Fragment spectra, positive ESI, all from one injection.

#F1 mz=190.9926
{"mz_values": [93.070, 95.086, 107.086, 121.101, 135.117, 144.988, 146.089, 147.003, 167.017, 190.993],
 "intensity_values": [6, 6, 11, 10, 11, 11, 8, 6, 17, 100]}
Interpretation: Neutral losses: CO2 to 147.003, CH2O2 to 144.988. No confident formula. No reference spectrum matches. Retention 12.9 min.

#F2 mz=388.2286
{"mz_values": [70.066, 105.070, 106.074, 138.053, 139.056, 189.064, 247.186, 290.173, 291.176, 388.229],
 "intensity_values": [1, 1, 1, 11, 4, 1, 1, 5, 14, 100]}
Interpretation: By mass alone: 105.070 C8H9+. No confident formula. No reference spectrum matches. Retention 12.6 min.

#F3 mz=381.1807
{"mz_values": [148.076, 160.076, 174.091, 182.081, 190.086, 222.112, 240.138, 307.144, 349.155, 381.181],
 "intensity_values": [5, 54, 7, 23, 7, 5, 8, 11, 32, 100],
 "assignment": ["C9H10NO+", "C10H10NO+", "C11H12NO+", "C9H12NO3+", "C11H12NO2+", "C12H16NO3+", "C16H18NO+", "C19H19N2O2+", "C21H21N2O3+", "precursor"]}
Interpretation: Best ion formula, uncertain: C22H25N2O4+. The call may need more than this one scan. Confidence 0.52. Retention 12.3 min.

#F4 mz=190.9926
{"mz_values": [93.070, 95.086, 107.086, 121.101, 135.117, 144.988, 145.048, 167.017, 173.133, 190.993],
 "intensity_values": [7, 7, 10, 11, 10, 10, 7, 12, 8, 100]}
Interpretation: Neutral losses: CH2O2 to 144.988. No confident formula. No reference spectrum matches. Retention 12.2 min.

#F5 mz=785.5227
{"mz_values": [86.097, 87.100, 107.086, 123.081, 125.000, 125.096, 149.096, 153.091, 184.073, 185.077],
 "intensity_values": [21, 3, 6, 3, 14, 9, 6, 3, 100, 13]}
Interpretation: By mass alone: 149.096 C10H13O+, 125.096 C8H13O+, 107.086 C8H11+, 86.097 C5H12N+. No confident formula. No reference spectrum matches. Retention 13.1 min.

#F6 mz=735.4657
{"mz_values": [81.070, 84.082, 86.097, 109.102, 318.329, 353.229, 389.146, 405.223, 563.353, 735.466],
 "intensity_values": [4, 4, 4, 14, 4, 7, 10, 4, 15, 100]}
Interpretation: By mass alone: 109.102 C8H13+, 86.097 C5H12N+, 81.070 C6H9+. Often a marker: 86.097 (leucine or isoleucine immonium); isomers are possible. No confident formula. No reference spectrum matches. Retention 12.5 min.

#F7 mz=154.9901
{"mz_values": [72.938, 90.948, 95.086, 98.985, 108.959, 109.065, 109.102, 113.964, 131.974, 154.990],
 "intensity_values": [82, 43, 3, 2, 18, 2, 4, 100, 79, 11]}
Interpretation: Reads as inorganic or metal-containing ion. Confidence 0.80. Retention 12.9 min.

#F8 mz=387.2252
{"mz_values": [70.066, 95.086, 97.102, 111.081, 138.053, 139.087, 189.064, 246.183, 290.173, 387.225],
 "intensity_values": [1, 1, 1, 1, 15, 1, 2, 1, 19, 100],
 "assignment": ["C4H8N+", "", "C7H13+", "", "C5H9NNaO2+", "C7H11N2O+", "C8H10N2NaO2+", "C14H25NNaO+", "C15H25NNaO3+", "precursor"]}
Interpretation: Best ion formula, uncertain: C20H32N2NaO4+. Confidence 0.51. Retention 12.5 min.

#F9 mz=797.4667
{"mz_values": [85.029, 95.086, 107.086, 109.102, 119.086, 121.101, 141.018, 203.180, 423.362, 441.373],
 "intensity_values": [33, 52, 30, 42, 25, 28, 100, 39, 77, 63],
 "assignment": ["C4H5O2+", "C7H11+", "C8H11+", "C8H13+", "C9H11+", "C9H13+", "C6H5O4+", "C15H23+", "C30H47O+", "C30H49O2+"]}
Interpretation: Tentatively Soyasaponin III, CC1(C)CC(O)C2(C)CCC3(C)C(=CCC4C5(C)CCC(OC6OC(C(=O)O)C(O)C(O)C6OC6OC(CO)C(O)C(O)C6O)C(C)(CO)C5CCC43C)C2C1 or a related isomer (C42H68O14, [M+H]+). Confidence 0.52. Retention 12.7 min.
Possible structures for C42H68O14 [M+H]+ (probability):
Soyasaponin III, CC1(C)CC(O)C2(C)CCC3(C)C(=CCC4C5(C)CCC(OC6OC(C(=O)O)C(O)C(O)C6OC6OC(CO)C(O)C(O)C6O)C(C)(CO)C5CCC43C)C2C1 (18%)
other (82%)

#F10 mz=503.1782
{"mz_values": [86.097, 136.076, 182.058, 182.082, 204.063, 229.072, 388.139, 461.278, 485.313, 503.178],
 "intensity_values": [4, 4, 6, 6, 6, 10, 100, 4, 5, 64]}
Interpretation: Ranked ion formulas (unconfirmed): C26H28N2NaO7+ (59% of fragment height). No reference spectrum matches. Retention 12.6 min.

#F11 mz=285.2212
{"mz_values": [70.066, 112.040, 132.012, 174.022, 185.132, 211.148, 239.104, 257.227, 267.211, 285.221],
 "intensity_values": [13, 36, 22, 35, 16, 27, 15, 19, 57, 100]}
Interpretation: Neutral losses: H2O to 267.211, CO to 257.227. No confident formula. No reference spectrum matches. Retention 12.5 min.

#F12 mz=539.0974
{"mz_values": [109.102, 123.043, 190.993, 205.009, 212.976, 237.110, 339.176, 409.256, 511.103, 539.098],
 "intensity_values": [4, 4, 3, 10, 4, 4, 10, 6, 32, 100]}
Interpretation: Best ion formula, uncertain: C30H19O10+. Retention 12.9 min.

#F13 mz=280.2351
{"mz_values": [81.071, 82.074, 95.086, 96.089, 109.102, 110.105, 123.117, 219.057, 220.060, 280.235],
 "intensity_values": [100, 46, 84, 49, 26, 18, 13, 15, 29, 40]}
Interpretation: Composition C18H31O2+; not identified further. What was isolated is the M+1 isotope of that ion. Confidence 0.98. Retention 12.2 min.

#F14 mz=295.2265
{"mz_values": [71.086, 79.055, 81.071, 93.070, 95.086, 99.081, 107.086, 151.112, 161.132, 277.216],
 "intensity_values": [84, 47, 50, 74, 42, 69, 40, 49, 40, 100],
 "assignment": ["C5H11+", "C6H7+", "C6H9+", "C7H9+", "C7H11+", "C6H11O+", "C8H11+", "C10H15O+", "C12H17+", "C18H29O2+"]}
Interpretation: Tentatively the lipid FA 18:3;O (C18H30O3, [M+H]+). Confidence 0.53. Retention 12.5 min.

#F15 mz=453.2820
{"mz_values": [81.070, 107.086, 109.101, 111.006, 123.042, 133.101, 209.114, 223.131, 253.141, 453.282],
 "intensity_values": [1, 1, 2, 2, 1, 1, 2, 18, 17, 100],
 "assignment": ["C6H9+", "", "C8H13+", "C3H4NaO3+", "", "", "C10H18NaO3+", "C11H20NaO3+", "C12H22NaO4+", "precursor"]}
Interpretation: C23H42NaO7+; most likely C23H42O7 as [M+Na]+. No structure assigned. Confidence 0.84. Retention 13.0 min.

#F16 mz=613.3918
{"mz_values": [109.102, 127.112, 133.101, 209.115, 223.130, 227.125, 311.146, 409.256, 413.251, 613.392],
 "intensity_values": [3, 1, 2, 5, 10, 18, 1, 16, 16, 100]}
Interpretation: By mass alone: 133.101 C10H13+, 127.112 C8H15O+, 109.102 C8H13+. Ranked ion formulas (unconfirmed): C31H58NaO10+ (94% of fragment height). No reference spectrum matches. Retention 12.7 min.

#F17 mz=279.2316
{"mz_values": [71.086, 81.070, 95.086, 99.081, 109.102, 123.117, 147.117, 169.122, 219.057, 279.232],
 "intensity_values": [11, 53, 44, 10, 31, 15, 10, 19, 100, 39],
 "assignment": ["C5H11+", "C6H9+", "C7H11+", "C6H11O+", "C8H13+", "C9H15+", "C11H15+", "C10H17O2+", "", "precursor"]}
Interpretation: Composition C18H31O2+; not identified further. Confidence 1.00. Retention 12.8 min.

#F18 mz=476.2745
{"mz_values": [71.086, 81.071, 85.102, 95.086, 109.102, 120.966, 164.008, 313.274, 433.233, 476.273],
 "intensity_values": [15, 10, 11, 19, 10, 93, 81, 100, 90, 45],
 "assignment": ["C5H11+", "C6H9+", "C6H13+", "C7H11+", "C8H13+", "", "C2H8NNaO4P+", "C19H37O3+", "C19H39NaO7P+", "precursor"]}
Interpretation: C21H44NNaO7P+; most likely C21H44NO7P as [M+Na]+. No structure assigned. Likely class: Glycerophospholipids. Confidence 0.99. Retention 12.3 min.

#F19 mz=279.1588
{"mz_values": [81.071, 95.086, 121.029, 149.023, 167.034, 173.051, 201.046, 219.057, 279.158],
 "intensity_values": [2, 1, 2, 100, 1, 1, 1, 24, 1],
 "assignment": ["", "", "", "C8H5O3+", "", "", "", "", "precursor"]}
Interpretation: [M+H]+ of C16H22O4; probably Dibutyl phthalate, CCCCOC(=O)c1ccccc1C(=O)OCCCC or a near isomer. Likely class: Benzene and substituted derivatives. Confidence 0.81. Retention 12.6 min.
Possible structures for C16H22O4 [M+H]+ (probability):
Dibutyl phthalate, CCCCOC(=O)c1ccccc1C(=O)OCCCC (81%)
Diisobutyl phthalate, CC(C)COC(=O)c1ccccc1C(=O)OCC(C)C (6%)
other (13%)

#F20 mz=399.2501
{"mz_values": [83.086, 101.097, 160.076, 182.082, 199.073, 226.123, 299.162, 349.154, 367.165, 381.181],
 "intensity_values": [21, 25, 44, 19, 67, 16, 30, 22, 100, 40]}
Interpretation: Best ion formula, uncertain: C18H40O7P+. Some main peaks are unassigned, so the spectrum may be mixed. Retention 12.3 min.

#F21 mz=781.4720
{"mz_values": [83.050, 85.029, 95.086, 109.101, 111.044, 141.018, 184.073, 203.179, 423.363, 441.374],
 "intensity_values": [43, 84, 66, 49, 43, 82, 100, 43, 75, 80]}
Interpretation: By mass alone: 141.018 C6H5O4+, 111.044 C6H7O2+, 109.101 C8H13+, 95.086 C7H11+, 83.050 C5H7O+. No confident formula. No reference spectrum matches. Retention 12.5 min.

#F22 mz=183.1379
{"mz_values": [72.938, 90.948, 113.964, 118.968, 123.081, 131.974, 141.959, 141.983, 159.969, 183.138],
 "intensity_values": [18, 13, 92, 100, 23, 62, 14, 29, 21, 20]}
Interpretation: C11H19O2+; most likely C11H18O2 as [M+H]+. No structure assigned. Some main peaks are unassigned, so the spectrum may be mixed. Retention 12.9 min.

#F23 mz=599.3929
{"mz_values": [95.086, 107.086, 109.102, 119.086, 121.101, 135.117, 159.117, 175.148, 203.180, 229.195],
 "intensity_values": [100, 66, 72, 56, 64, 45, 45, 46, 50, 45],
 "assignment": ["C7H11+", "C8H11+", "C8H13+", "C9H11+", "C9H13+", "C10H15+", "C12H15+", "C13H19+", "C15H23+", "C17H25+"]}
Interpretation: Tentatively soyasapogenol B 3-O-beta-glucuronide, CC1(C)CC(O)C2(C)CCC3(C)C(=CCC4C5(C)CCC(OC6OC(C(=O)O)C(O)C(O)C6O)C(C)(CO)C5CCC43C)C2C1 or a related isomer (C36H58O9, [M+H-2H2O]+). Confidence 0.50. Retention 12.8 min.
Possible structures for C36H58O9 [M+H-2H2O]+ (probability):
soyasapogenol B 3-O-beta-glucuronide, CC1(C)CC(O)C2(C)CCC3(C)C(=CCC4C5(C)CCC(OC6OC(C(=O)O)C(O)C(O)C6O)C(C)(CO)C5CCC43C)C2C1 (24%)
other (76%)

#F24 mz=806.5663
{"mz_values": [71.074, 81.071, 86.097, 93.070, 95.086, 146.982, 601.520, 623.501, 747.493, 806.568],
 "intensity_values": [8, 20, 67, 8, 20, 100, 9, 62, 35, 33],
 "assignment": ["", "C6H9+", "C5H12N+", "C7H9+", "C7H11+", "C2H5NaO4P+", "", "", "C41H73NaO8P+", "precursor"]}
Interpretation: C44H82NNaO8P+; most likely C44H82NO8P as [M+Na]+. No structure assigned. Likely class: Glycerophospholipids. Confidence 0.82. Retention 12.7 min.

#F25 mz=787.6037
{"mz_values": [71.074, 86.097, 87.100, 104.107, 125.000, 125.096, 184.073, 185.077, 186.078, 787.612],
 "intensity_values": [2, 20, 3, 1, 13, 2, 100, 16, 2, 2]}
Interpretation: Composition C44H85NO8P+; not identified further. Likely class: Glycerophospholipids. What was isolated is the M+1 isotope of that ion. Confidence 0.96. Retention 13.1 min.

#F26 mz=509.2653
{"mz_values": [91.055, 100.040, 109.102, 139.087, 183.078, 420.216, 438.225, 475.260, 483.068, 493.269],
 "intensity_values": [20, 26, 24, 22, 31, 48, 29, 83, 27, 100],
 "assignment": ["C7H7+", "C4H6NO2+", "C8H13+", "C7H11N2O+", "C8H11N2O3+", "", "", "", "", ""]}
Interpretation: Composition C29H37N2O6+; not identified further. Likely class: Prenol lipids. Confidence 0.99. Retention 12.8 min.

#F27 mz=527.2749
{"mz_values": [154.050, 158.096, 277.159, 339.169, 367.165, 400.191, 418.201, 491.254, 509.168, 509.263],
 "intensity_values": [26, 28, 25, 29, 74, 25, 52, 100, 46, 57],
 "assignment": ["C7H8NO3+", "C11H12N+", "C20H21O+", "", "C21H23N2O4+", "C26H26NO3+", "C26H28NO4+", "C29H35N2O5+", "", ""]}
Interpretation: C29H39N2O7+; most likely C29H38N2O7 as [M+H]+. No structure assigned. Confidence 0.87. Retention 12.2 min.
Possible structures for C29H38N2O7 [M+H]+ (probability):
10-epi-hydroxymaltophilin, CCC1CC2CC3C4CC=CC(=O)NCCC(O)C5NC(=O)C(=C(O)C=CC4CC(=O)C3C2(O)C1C)C5=O (17%)
other (83%)

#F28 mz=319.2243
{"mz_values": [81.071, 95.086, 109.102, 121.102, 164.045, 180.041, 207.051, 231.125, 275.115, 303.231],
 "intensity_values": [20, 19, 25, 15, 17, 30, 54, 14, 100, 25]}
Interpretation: By mass alone: 121.102 C9H13+, 109.102 C8H13+, 95.086 C7H11+, 81.071 C6H9+. No confident formula. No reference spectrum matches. Retention 12.7 min.

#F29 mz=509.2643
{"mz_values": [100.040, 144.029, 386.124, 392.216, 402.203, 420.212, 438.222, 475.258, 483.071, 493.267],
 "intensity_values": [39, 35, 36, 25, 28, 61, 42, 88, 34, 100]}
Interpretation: Composition C29H37N2O6+; not identified further. Retention 12.5 min.

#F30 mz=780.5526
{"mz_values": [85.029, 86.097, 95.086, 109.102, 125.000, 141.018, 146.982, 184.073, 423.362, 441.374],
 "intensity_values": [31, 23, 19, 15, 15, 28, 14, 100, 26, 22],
 "assignment": ["C4H5O2+", "C5H12N+", "C7H11+", "C8H13+", "C2H6O4P+", "C6H5O4+", "", "C5H15NO4P+", "C30H47O+", "C30H49O2+"]}
Interpretation: Likely the lipid PC 36:5 (C44H78NO8P, [M+H]+). Confidence 0.85. Retention 12.7 min.

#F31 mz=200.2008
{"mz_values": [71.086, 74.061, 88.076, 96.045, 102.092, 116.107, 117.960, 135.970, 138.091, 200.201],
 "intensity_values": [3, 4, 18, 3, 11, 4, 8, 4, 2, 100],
 "assignment": ["C5H11+", "C3H8NO+", "C4H10NO+", "", "C5H12NO+", "C6H14NO+", "", "", "", "precursor"]}
Interpretation: [M+H]+ of C12H25NO; probably Dodecanamide, CCCCCCCCCCCC(N)=O or a near isomer. Confidence 0.74. Retention 12.3 min.
Possible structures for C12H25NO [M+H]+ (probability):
Dodecanamide, CCCCCCCCCCCC(N)=O (74%)
other (26%)

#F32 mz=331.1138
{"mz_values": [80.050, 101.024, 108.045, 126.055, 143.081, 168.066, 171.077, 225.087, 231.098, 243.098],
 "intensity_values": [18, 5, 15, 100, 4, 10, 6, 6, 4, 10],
 "assignment": ["C5H6N+", "C4H5O3+", "C6H6NO+", "C6H8NO2+", "", "C8H10NO3+", "C7H11N2O3+", "C10H13N2O4+", "C9H15N2O5+", "C10H15N2O5+"]}
Interpretation: Best ion formula, uncertain: C13H19N2O8+. Confidence 0.57. Retention 12.5 min.

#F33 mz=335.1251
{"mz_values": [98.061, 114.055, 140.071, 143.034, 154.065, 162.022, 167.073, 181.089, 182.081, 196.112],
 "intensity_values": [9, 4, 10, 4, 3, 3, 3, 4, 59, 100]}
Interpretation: By mass alone: 140.071 C7H10NO2+, 98.061 C5H8NO+. No confident formula. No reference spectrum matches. Retention 12.5 min.

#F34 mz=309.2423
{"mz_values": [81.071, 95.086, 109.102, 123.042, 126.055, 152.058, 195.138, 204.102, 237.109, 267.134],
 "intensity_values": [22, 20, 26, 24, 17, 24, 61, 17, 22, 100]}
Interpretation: Best ion formula, uncertain: C19H33O3+. Some main peaks are unassigned, so the spectrum may be mixed. Retention 12.5 min.

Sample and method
Sample origin: Streptomyces clavuligerus
Strain: ATCC 27064
Title: Streptomyces clavuligerus Lab
Repository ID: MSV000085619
